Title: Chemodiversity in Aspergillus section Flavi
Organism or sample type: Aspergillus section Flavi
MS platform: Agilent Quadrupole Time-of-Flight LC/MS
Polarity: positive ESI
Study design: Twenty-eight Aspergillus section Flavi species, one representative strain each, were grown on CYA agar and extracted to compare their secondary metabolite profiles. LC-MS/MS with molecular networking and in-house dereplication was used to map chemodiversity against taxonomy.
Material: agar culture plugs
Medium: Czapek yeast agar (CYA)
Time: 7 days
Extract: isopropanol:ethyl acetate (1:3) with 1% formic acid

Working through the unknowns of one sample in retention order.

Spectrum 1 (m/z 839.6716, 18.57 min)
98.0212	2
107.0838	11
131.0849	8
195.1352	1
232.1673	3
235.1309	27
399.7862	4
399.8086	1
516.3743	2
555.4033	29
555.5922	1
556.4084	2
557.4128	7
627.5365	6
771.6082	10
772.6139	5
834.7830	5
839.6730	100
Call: Precursor loses C5H8 to 771.6082. By mass alone: 131.0849 C10H11+.

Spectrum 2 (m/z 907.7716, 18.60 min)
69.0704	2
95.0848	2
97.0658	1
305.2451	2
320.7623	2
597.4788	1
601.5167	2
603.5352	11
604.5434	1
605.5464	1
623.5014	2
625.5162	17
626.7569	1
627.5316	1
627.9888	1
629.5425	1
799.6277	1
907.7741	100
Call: Tentative composition C57H104NaO6+.
Peaks:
  m/z 907.7741 C57H104NaO6+ (precursor)
  m/z 623.5014 C39H68NaO4+
  m/z 605.5464 C37H74NaO4+
  m/z 603.5352 C39H71O4+
  m/z 305.2451 C18H34NaO2+
  m/z 95.0848 C7H11+
  m/z 69.0704 C5H9+

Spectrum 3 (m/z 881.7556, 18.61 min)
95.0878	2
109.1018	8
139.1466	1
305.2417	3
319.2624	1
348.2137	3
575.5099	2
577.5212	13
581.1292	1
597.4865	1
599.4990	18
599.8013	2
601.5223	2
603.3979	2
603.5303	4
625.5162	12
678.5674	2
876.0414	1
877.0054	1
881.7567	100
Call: Tentative composition C57H101O6+. A better scan would help confirm this.

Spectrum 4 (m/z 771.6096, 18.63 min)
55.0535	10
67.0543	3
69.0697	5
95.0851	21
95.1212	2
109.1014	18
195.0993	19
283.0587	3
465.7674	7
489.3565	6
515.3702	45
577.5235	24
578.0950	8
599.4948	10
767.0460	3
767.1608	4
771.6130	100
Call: Tentative composition C46H84NaO7+.
Peaks:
  m/z 771.6130 C46H84NaO7+ (precursor)
  m/z 515.3702 C30H52NaO5+
  m/z 195.0993 C9H16NaO3+
  m/z 109.1014 C8H13+
  m/z 95.0851 C7H11+
  m/z 69.0697 C5H9+
  m/z 67.0543 C5H7+
  m/z 55.0535 C4H7+

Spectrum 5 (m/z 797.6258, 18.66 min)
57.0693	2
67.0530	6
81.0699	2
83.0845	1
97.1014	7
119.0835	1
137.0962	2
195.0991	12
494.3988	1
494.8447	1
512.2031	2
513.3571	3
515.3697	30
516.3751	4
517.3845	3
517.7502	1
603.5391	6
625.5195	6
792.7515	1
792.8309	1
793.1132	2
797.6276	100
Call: Ion C48H86NaO7+, likely [M+Na]+ of C48H86O7; structure open. Likely class: Glycerolipids. A better scan would help confirm this. Confidence 0.87.
Peaks:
  m/z 797.6276 C48H86NaO7+ (precursor)
  m/z 625.5195 C41H69O4+
  m/z 517.3845 C30H54NaO5+
  m/z 515.3697 C30H52NaO5+
  m/z 195.0991 C9H16NaO3+
  m/z 137.0962 C9H13O+
  m/z 97.1014 C7H13+
  m/z 83.0845 C6H11+
  m/z 81.0699 C6H9+
  m/z 57.0693 C4H9+

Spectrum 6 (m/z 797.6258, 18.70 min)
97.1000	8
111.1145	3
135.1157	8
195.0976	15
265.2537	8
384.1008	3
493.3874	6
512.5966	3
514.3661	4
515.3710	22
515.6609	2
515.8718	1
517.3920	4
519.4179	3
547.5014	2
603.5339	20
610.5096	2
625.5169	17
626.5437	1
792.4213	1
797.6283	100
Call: Tentative composition C48H86NaO7+.
Peaks:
  m/z 797.6283 C48H86NaO7+ (precursor)
  m/z 519.4179 C34H56NaO2+
  m/z 135.1157 C10H15+

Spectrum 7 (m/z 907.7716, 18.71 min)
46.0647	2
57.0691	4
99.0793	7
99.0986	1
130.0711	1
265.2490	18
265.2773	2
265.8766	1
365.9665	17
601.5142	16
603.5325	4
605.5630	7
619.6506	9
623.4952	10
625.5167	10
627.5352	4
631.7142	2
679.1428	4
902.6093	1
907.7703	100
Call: Tentative composition C57H104NaO6+. Confidence 0.60.
Peaks:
  m/z 907.7703 C57H104NaO6+ (precursor)
  m/z 627.5352 C41H71O4+
  m/z 601.5142 C37H70NaO4+
  m/z 265.2490 C16H34NaO+
  m/z 57.0691 C4H9+

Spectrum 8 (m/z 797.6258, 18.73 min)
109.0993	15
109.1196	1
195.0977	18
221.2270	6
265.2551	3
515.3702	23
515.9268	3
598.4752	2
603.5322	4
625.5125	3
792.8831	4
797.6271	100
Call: Tentative composition C48H86NaO7+.
Peaks:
  m/z 797.6271 C48H86NaO7+ (precursor)
  m/z 221.2270 C16H29+

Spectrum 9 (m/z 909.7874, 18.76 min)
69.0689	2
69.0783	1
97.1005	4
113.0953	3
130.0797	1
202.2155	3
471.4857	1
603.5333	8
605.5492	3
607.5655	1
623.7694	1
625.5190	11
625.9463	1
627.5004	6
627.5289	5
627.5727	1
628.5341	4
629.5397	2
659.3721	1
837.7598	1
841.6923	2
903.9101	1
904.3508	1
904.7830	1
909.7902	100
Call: Tentative composition C59H105O6+.
Peaks:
  m/z 909.7902 C59H105O6+ (precursor)
  m/z 627.5727 C42H75O3+
  m/z 627.5004 C40H67O5+
  m/z 625.5190 C41H69O4+
  m/z 607.5655 C39H75O4+
  m/z 605.5492 C39H73O4+
  m/z 603.5333 C39H71O4+
  m/z 113.0953 C7H13O+
  m/z 97.1005 C7H13+
  m/z 69.0689 C5H9+

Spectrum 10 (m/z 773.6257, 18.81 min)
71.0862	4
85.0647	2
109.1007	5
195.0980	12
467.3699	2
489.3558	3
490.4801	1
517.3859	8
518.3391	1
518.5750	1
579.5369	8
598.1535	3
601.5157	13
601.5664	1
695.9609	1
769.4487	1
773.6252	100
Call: Ion C46H86NaO7+, likely [M+Na]+ of C46H86O7; structure open. Likely class: Glycerolipids. Confidence 0.75.
Peaks:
  m/z 773.6252 C46H86NaO7+ (precursor)
  m/z 517.3859 C30H54NaO5+
  m/z 489.3558 C28H50NaO5+
  m/z 467.3699 C26H52NaO5+
  m/z 195.0980 C9H16NaO3+
  m/z 109.1007 C8H13+
  m/z 85.0647 C5H9O+
  m/z 71.0862 C5H11+

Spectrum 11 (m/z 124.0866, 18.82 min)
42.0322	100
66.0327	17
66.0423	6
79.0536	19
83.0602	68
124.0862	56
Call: Composition C6H10N3+; not identified further. A better scan would help confirm this.

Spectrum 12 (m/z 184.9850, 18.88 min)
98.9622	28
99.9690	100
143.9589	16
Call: Likely inorganic or metal-containing ion. Confidence 0.80.

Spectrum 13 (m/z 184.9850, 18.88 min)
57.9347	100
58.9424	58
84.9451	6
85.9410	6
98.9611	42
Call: Likely inorganic or metal-containing ion. Confidence 0.80.

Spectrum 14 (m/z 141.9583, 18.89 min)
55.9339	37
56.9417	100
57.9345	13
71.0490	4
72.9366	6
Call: Likely inorganic or metal-containing ion. Confidence 0.80.

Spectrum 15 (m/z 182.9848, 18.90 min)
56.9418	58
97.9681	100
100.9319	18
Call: Likely iron adduct ion: FeC5H7N2O2+. Confidence 0.81.
